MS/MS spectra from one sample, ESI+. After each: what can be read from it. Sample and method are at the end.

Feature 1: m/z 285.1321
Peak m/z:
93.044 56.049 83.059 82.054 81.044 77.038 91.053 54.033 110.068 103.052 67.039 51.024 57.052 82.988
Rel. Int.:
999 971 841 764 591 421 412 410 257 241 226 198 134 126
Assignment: Neutral losses: C8H13NO5 to 82.054. Small ions: 77.038 C6H5+, 56.049 C3H6N+, 54.033 C3H4N+, 51.024 C4H3+. Retention time: 0.7 min.

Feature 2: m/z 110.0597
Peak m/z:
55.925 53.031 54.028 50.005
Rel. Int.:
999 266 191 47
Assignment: Composition C6H8NO+; not identified further. A better scan would help confirm this. Some main peaks are unassigned, so the spectrum may be mixed. Retention time: 1.0 min.

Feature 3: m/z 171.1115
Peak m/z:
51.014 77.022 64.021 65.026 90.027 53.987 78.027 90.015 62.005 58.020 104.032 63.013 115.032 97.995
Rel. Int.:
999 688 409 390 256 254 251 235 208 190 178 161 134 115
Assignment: Ion formula probably C8H15N2O2+. A better scan would help confirm this. Some main peaks are unassigned, so the spectrum may be mixed. Retention time: 0.9 min.

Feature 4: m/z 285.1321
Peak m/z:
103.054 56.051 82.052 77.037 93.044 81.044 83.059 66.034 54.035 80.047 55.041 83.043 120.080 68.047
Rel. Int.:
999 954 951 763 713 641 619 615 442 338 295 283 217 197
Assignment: Neutral losses: C8H13NO5 to 82.052. Small ions: 103.054 C8H7+, 66.034 C4H4N+, 54.035 C3H4N+. Retention time: 0.7 min.

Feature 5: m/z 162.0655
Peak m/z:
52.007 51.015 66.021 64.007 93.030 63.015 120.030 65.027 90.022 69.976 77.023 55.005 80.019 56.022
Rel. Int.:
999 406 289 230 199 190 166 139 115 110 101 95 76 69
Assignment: Composition C8H8N3O+; not identified further. A better scan would help confirm this. Some main peaks are unassigned, so the spectrum may be mixed. Retention time: 0.9 min.

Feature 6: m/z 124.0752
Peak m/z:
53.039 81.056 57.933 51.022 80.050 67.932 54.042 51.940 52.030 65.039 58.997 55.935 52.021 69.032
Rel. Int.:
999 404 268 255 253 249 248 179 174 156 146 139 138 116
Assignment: C7H10NO+; most likely C7H9NO as [M+H]+. No structure assigned. A better scan would help confirm this. (p = 0.84). Retention time: 0.7 min.
Annotated peaks: 80.050 C5H6N+; 69.032 C4H5O+; 65.039 C5H5+; 53.039 C4H5+; 51.022 C4H3+
Chance of each structure for C7H9NO [M+H]+: 2-(Pyridin-2-yl)ethanol, OCCc1ccccn1 (27%); 3-(2H-pyrrol-2-yl)prop-1-en-2-ol, C=C(O)CC1C=CC=N1 (4%); other (69%)

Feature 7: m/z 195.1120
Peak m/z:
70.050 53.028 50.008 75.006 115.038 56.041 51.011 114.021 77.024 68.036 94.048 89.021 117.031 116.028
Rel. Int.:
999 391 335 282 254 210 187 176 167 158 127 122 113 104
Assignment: Ion formula probably C10H15N2O2+. A better scan would help confirm this. Some main peaks are unassigned, so the spectrum may be mixed. Retention time: 0.9 min.

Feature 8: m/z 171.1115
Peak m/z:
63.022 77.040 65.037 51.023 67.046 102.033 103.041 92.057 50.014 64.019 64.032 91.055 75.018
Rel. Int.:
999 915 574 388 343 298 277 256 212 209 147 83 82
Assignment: Composition C8H15N2O2+; not identified further. A better scan would help confirm this. (p = 0.94). Retention time: 0.9 min.
Annotated peaks: 91.055 C7H7+; 65.037 C5H5+; 64.019 C4H2N+; 63.022 C5H3+; 51.023 C4H3+

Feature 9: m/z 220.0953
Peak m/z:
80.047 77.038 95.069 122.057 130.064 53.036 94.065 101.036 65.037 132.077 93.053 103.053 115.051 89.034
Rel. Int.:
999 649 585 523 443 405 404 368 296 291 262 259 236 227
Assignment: Ion formula probably C12H14NO3+. A better scan would help confirm this. Retention time: 0.8 min.

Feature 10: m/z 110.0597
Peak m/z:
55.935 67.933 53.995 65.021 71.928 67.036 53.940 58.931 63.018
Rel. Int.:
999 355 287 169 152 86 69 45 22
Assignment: Composition C6H8NO+; not identified further. A better scan would help confirm this. Some main peaks are unassigned, so the spectrum may be mixed. Retention time: 1.0 min.

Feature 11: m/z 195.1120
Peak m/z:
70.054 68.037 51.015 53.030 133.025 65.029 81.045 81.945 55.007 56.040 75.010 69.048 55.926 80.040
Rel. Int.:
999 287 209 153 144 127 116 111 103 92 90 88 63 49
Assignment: Ion formula probably C10H15N2O2+. A better scan would help confirm this. Some main peaks are unassigned, so the spectrum may be mixed. Retention time: 0.9 min.

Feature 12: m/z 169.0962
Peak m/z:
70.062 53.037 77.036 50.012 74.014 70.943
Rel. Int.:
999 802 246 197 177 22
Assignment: Composition C8H13N2O2+; not identified further. A better scan would help confirm this. Retention time: 0.7 min.

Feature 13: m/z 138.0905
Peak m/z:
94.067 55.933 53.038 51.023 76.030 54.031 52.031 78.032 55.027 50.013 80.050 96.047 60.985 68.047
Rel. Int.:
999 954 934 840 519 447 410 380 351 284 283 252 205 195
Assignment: C8H12NO+; most likely C8H11NO as [M+H]+. No structure assigned. Some main peaks are unassigned, so the spectrum may be mixed. Retention time: 0.7 min.

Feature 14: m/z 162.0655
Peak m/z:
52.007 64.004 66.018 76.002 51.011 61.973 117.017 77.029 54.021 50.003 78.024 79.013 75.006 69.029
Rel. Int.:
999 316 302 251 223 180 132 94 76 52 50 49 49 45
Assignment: C8H8N3O+; most likely C8H7N3O as [M+H]+. No structure assigned. A better scan would help confirm this. (p = 0.90). Retention time: 0.9 min.
Annotated peaks: 50.003 C3N+

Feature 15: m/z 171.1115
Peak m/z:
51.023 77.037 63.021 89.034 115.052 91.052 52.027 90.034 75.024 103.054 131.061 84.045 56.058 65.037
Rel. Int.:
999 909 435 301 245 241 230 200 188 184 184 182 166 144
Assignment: Ion formula probably C8H15N2O2+. (p = 0.61). Retention time: 1.0 min.
Annotated peaks: 90.034 C6H4N+; 89.034 C2H5N2O2+; 84.045 C4H6NO+; 77.037 C6H5+; 65.037 C5H5+; 63.021 C5H3+; 51.023 C4H3+

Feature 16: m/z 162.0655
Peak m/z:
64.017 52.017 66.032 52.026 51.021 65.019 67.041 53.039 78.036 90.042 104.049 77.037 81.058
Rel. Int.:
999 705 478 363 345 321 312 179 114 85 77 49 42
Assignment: Ion formula probably C8H8N3O+. (p = 0.58). Retention time: 0.9 min.
Annotated peaks: 104.049 C7H6N+; 77.037 C6H5+; 64.017 C4H2N+; 53.039 C4H5+; 52.017 C3H2N+

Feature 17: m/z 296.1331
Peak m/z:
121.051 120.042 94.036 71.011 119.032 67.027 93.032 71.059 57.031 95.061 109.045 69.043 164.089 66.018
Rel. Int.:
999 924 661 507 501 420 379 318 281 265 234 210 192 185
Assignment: [M+H]+ of C12H17N5O4, probably N6,N6-Dimethyladenosine, CN(C)c1ncnc2c1ncn2C1OC(CO)C(O)C1O. (p = 0.79). Retention time: 0.8 min.
Annotated peaks: 119.032 C4H7O4+; 95.061 C5H7N2+; 71.059 C3H7N2+; 69.043 C3H5N2+; 67.027 C3H3N2+
Chance of each structure for C12H17N5O4 [M+H]+: N6,N6-Dimethyladenosine, CN(C)c1ncnc2c1ncn2C1OC(CO)C(O)C1O (79%); other (21%)

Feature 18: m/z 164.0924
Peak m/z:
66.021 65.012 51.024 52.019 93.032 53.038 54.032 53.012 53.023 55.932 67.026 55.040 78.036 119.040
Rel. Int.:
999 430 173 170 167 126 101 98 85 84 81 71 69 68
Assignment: [M+H]+ of C7H9N5, probably 6-dimethylaminopurine, CN(C)c1ncnc2nc[nH]c12. (p = 0.84). Retention time: 0.8 min.
Annotated peaks: 65.012 C3HN2+; 54.032 C3H4N+; 53.038 C4H5+; 53.012 C2HN2+; 52.019 C3H2N+; 51.024 C4H3+
Chance of each structure for C7H9N5 [M+H]+: 6-dimethylaminopurine, CN(C)c1ncnc2nc[nH]c12 (84%); other (16%)

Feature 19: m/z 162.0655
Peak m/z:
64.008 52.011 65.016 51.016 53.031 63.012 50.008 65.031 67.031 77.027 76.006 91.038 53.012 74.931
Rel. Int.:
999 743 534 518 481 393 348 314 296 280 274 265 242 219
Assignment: Ion formula probably C8H8N3O+. A better scan would help confirm this. Some main peaks are unassigned, so the spectrum may be mixed. Retention time: 0.9 min.

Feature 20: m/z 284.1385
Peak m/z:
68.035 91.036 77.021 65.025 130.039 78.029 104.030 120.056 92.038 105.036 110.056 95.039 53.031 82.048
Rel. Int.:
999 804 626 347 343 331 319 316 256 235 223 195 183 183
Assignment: C16H18N3O2+; most likely C16H17N3O2 as [M+H]+. No structure assigned. A better scan would help confirm this. (p = 0.76). Retention time: 0.9 min.
Annotated peaks: 130.039 C7H4N3+; 120.056 C6H6N3+

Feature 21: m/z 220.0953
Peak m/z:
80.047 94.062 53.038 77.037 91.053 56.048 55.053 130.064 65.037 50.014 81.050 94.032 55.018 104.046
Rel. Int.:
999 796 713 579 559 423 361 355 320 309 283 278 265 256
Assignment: Ion formula probably C12H14NO3+. A better scan would help confirm this. (p = 0.86). Retention time: 0.7 min.
Annotated peaks: 130.064 C9H8N+; 91.053 C7H7+; 77.037 C6H5+; 65.037 C5H5+; 56.048 C3H6N+; 55.053 C4H7+; 55.018 C3H3O+; 53.038 C4H5+

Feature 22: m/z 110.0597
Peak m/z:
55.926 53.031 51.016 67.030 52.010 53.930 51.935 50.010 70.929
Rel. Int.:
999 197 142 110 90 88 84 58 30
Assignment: Composition C6H8NO+; not identified further. Some main peaks are unassigned, so the spectrum may be mixed. Retention time: 0.9 min.

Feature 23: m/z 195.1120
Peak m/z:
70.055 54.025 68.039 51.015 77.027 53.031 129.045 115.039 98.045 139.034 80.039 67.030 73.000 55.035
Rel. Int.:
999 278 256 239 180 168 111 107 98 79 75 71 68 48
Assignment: Ion formula probably C10H15N2O2+. A better scan would help confirm this. Some main peaks are unassigned, so the spectrum may be mixed. Retention time: 0.9 min.

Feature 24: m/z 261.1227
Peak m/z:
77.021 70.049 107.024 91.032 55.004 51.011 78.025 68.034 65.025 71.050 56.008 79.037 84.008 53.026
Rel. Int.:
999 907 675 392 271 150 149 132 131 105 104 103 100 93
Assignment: Composition C14H17N2O3+; not identified further. A better scan would help confirm this. Retention time: 1.0 min.

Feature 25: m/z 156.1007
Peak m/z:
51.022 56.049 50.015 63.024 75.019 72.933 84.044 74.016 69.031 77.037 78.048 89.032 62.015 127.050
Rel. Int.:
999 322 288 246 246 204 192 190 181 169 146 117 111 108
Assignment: C8H14NO2+; most likely C8H13NO2 as [M+H]+. No structure assigned. (p = 0.76). Retention time: 1.0 min.
Annotated peaks: 84.044 C4H6NO+; 77.037 C6H5+; 63.024 C5H3+; 56.049 C3H6N+; 51.022 C4H3+

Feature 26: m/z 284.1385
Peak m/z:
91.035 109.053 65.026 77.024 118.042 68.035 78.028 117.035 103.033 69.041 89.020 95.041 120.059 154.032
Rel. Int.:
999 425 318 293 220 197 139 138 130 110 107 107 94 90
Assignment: Composition C16H18N3O2+; not identified further. A better scan would help confirm this. Some main peaks are unassigned, so the spectrum may be mixed. Retention time: 0.9 min.

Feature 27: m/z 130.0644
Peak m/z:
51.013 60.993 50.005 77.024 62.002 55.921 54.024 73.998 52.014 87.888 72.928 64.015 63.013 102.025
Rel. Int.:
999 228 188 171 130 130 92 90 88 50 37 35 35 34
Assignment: Ion formula probably C9H8N+. Some main peaks are unassigned, so the spectrum may be mixed. Retention time: 0.9 min.

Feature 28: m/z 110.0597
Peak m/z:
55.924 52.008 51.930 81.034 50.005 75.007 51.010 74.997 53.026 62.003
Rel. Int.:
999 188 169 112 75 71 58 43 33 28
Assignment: Composition C6H8NO+; not identified further. A better scan would help confirm this. Some main peaks are unassigned, so the spectrum may be mixed. Retention time: 0.9 min.

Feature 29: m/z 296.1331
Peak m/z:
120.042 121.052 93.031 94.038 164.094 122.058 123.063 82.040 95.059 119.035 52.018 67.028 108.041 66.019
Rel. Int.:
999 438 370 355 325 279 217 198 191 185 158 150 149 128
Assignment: [M+H]+ of C12H17N5O4, probably N6,N6-Dimethyladenosine, CN(C)c1ncnc2c1ncn2C1OC(CO)C(O)C1O. (p = 0.74). Retention time: 0.8 min.
Annotated peaks: 95.059 C5H7N2+; 94.038 C4H4N3+; 82.040 C3H4N3+; 67.028 C3H3N2+; 52.018 C3H2N+
Chance of each structure for C12H17N5O4 [M+H]+: N6,N6-Dimethyladenosine, CN(C)c1ncnc2c1ncn2C1OC(CO)C(O)C1O (74%); other (26%)

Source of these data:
Species: Antarctic bacteria
Mass spectrometer: Agilent QTOF
Preparation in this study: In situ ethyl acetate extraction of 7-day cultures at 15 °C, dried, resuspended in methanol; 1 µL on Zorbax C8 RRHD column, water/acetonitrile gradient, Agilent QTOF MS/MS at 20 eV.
Medium: M2
Project: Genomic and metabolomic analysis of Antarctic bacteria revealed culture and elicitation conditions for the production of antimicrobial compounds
